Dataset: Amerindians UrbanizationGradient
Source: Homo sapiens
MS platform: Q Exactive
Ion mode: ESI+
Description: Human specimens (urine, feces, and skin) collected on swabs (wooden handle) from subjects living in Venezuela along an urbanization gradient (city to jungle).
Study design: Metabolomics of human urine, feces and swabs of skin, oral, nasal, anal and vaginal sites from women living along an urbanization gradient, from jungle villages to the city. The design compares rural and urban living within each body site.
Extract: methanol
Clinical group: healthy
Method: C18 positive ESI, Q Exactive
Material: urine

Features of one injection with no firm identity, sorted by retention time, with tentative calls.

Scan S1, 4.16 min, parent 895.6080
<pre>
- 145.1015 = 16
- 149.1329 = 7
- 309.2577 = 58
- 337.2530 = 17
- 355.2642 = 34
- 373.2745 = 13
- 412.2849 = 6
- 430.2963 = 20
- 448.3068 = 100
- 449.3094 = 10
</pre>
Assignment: Best ion formula, uncertain: C52H83N2O10+.
Annotated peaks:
  145.1015 C11H13+
  149.1329 C11H17+
  309.2577 C23H33+
  337.2530 C24H33O+
  355.2642 C24H35O2+
  373.2745 C24H37O3+
  412.2849 C26H38NO3+
  430.2963 C26H40NO4+
  448.3068 C26H42NO5+

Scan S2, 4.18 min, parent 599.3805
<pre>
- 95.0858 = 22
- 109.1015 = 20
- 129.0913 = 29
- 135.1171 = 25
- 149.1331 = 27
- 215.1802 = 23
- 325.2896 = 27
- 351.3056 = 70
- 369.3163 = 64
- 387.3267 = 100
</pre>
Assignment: Likely formula C32H54O10 ([M+H]+, ion C32H55O10+).
Annotated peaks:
  95.0858 C7H11+
  109.1015 C8H13+
  129.0913 C7H13O2+
  135.1171 C10H15+
  149.1331 C11H17+
  215.1802 C16H23+
  325.2896 C24H37+
  369.3163 C26H41O+
  387.3267 C26H43O2+

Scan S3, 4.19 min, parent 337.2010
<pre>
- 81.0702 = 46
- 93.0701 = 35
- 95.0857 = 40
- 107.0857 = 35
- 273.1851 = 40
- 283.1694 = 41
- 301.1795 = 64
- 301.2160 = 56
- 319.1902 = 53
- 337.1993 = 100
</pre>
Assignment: Likely formula C19H28O5 ([M+H]+, ion C19H29O5+). A better scan would help confirm this.
Annotated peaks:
  81.0702 C6H9+
  93.0701 C7H9+
  95.0857 C7H11+
  107.0857 C8H11+
  273.1851 C18H25O2+
  283.1694 C19H23O2+
  301.1795 C19H25O3+
  319.1902 C19H27O4+
  337.1993 precursor
Chance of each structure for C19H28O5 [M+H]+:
  2,3-Seco-5-androstan-17-one-2,3-dicarboxylic acid, CC12CCC3C(CCC(CC(=O)O)C3(C)CC(=O)O)C1CCC2=O 16%
  CC(=O)C(=O)C1(C)CCC2C(C)(C)C(=O)CCC2(C)C1CC(=O)O 8%
  CC1(CCC(=O)O)C(=O)CCC2C1CCC1(C)C(C(=O)O)CCC21 4%
  other 72%

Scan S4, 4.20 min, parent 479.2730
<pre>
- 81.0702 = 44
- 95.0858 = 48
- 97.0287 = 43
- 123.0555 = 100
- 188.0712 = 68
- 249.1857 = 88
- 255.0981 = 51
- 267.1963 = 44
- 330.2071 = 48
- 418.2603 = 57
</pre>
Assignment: Best ion formula, uncertain: C25H39N2O7+. A better scan would help confirm this.
Annotated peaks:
  81.0702 C6H9+
  95.0858 C7H11+
  97.0287 C5H5O2+
  123.0555 C6H7N2O+
  188.0712 C11H10NO2+
  249.1857 C16H25O2+
  255.0981 C11H15N2O5+
  267.1963 C16H27O3+
  330.2071 C20H28NO3+
  418.2603 C24H36NO5+

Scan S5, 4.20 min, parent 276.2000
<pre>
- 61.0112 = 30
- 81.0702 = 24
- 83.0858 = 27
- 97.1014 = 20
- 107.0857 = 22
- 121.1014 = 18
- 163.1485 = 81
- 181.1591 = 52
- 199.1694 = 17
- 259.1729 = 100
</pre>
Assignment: Neutral losses: NH3 to 259.1729. Tentative formulas, best first: C14H30NO2S+ (score 0.64, explains 100%). Top candidate: [M+H]+ of C14H29NO2S. Under C14H30NO2S+: main product ions: 259.1729 C14H27O2S+, 199.1694 C12H23O2+, 181.1591 C12H21O+, 163.1485 C12H19+, 121.1014 C9H13+, 107.0857 C8H11+, 97.1014 C7H13+, 83.0858 C6H11+, 81.0702 C6H9+, 61.0112 C2H5S+. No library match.

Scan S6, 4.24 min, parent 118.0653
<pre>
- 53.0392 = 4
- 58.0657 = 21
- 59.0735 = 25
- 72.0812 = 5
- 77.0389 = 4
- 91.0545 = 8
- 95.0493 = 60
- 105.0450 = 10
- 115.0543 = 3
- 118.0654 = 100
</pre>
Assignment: Composition C8H8N+; not identified further.

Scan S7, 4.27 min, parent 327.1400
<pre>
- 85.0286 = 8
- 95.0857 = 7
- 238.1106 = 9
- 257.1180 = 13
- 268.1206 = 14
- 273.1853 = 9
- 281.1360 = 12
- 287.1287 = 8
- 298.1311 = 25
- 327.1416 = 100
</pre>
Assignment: Neutral losses: CH2O2 to 281.1360. Low-mass fragments fit 95.0857 C7H11+, 85.0286 C4H5O2+. No confident formula. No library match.

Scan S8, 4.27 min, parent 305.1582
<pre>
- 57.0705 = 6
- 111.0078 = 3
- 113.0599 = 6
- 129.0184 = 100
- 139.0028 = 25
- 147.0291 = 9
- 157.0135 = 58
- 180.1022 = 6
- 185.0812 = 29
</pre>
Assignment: [M+H]+ of C14H24O7; a weak lead is 5-butoxy-3-butoxycarbonyl-3-hydroxy-5-oxopentanoic acid, CCCCOC(=O)CC(O)(CC(=O)O)C(=O)OCCCC or something close to it. Class: Carboxylic acids and derivatives.
Annotated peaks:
  57.0705 C4H9+
  113.0599 C6H9O2+
  129.0184 C5H5O4+
  147.0291 C5H7O5+
  157.0135 C6H5O5+
  185.0812 C9H13O4+
Chance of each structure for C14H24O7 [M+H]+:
  5-butoxy-3-butoxycarbonyl-3-hydroxy-5-oxopentanoic acid, CCCCOC(=O)CC(O)(CC(=O)O)C(=O)OCCCC 36%
  1,3-Dibutyl citrate, CCCCOC(=O)CC(O)(CC(=O)OCCCC)C(=O)O 22%
  CCCCOC(=O)CC(O)(CC(=O)OCC)C(=O)OCC 3%
  other 39%
